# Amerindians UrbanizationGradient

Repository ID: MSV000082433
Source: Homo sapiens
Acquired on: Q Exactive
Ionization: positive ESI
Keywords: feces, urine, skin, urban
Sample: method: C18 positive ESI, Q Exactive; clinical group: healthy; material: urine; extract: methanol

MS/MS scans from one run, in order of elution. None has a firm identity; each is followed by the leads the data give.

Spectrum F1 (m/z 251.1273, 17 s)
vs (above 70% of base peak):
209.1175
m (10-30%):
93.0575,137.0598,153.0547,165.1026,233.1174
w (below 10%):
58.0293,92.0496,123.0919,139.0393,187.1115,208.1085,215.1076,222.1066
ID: Probably not a sample metabolite as such: magnesium adduct ion, MgC14H17N3+.

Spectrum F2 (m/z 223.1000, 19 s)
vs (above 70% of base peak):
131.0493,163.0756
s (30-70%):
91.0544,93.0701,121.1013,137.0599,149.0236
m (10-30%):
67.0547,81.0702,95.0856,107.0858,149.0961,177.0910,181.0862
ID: By mass alone: 121.1013 C9H13+, 107.0858 C8H11+, 95.0856 C7H11+, 93.0701 C7H9+, 91.0544 C7H7+, 81.0702 C6H9+, 67.0547 C5H7+.

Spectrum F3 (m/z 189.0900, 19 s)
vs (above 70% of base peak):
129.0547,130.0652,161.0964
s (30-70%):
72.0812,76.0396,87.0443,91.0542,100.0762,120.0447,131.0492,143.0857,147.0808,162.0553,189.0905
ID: Tentative composition C12H13O2+. Possibly formed in the source.
Assigned peaks: 87.0443: C4H7O2+ (C8H6 lost); 91.0542: C7H7+ (C5H6O2 lost); 131.0492: C9H7O+ (C3H6O lost); 143.0857: C11H11+ (CH2O2 lost); 147.0808: C10H11O+ (C2H2O lost); 161.0964: C11H13O+ (CO lost); 189.0905: precursor

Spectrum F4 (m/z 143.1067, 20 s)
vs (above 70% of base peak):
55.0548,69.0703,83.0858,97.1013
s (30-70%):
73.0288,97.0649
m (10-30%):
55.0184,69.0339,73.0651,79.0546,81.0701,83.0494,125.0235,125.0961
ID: Ion C8H15O2+, likely [M+H]+ of C8H14O2; structure open.
Assigned peaks: 55.0184: C3H3O+ (C5H12O lost); 55.0548: C4H7+ (C4H8O2 lost); 69.0339: C4H5O+ (C4H10O lost); 69.0703: C5H9+ (C3H6O2 lost); 73.0288: C3H5O2+ (C5H10 lost); 73.0651: C4H9O+ (C4H6O lost); 79.0546: C6H7+ (C2H8O2 lost); 81.0701: C6H9+ (C2H6O2 lost); 83.0494: C5H7O+ (C3H8O lost); 83.0858: C6H11+ (C2H4O2 lost); 97.0649: C6H9O+ (C2H6O lost); 97.1013: C7H13+ (CH2O2 lost); 125.0961: C8H13O+ (H2O lost)
Structure candidates for C8H14O2 [M+H]+, most likely first: CCCC1CCCC(=O)O1 10%; not listed 90%

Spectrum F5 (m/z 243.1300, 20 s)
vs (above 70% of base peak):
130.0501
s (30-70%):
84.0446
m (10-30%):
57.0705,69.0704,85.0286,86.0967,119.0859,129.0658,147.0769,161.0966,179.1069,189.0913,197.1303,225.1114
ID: By mass alone: 147.0769 C5H11N2O3+, 86.0967 C5H12N+, 69.0704 C5H9+.

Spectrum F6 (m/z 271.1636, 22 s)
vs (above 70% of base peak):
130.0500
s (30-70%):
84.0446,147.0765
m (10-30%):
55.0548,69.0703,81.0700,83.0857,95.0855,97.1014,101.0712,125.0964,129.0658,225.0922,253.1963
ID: By mass alone: 147.0765 C5H11N2O3+, 130.0500 C5H8NO3+, 129.0658 C5H9N2O2+, 125.0964 C8H13O+, 101.0712 C4H9N2O+, 97.1014 C7H13+, 95.0855 C7H11+, 84.0446 C4H6NO+, 83.0857 C6H11+, 81.0700 C6H9+, 69.0703 C5H9+, 55.0548 C4H7+.

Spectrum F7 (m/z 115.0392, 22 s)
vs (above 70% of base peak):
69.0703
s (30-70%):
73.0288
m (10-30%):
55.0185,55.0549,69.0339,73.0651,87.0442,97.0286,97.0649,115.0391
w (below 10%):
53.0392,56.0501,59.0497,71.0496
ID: Ion C5H7O3+, likely [M+H]+ of C5H6O3; structure open.
Assigned peaks: 53.0392: C4H5+ (CH2O3 lost); 55.0185: C3H3O+ (C2H4O2 lost); 59.0497: C3H7O+ (C2O2 lost); 69.0339: C4H5O+ (CH2O2 lost); 71.0496: C4H7O+ (CO2 lost); 73.0288: C3H5O2+ (C2H2O lost); 87.0442: C4H7O2+ (CO lost); 97.0286: C5H5O2+ (H2O lost); 115.0391: precursor
Structure candidates for C5H6O3 [M+H]+, most likely first: CC1=C(O)C(=O)CO1 13%; 2,3,4-Pentanetrione, CC(=O)C(=O)C(C)=O 4%; not listed 83%

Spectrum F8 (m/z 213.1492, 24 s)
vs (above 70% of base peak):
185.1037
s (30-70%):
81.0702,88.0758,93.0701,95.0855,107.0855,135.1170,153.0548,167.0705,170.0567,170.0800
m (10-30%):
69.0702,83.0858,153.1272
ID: Ion C12H21O3+, likely [M+H]+ of C12H20O3; structure open.
Assigned peaks: 69.0702: C5H9+ (C7H12O3 lost); 81.0702: C6H9+ (C6H12O3 lost); 83.0858: C6H11+ (C6H10O3 lost); 93.0701: C7H9+ (C5H12O3 lost); 95.0855: C7H11+ (C5H10O3 lost); 107.0855: C8H11+ (C4H10O3 lost); 135.1170: C10H15+ (C2H6O3 lost); 153.1272: C10H17O+ (C2H4O2 lost)
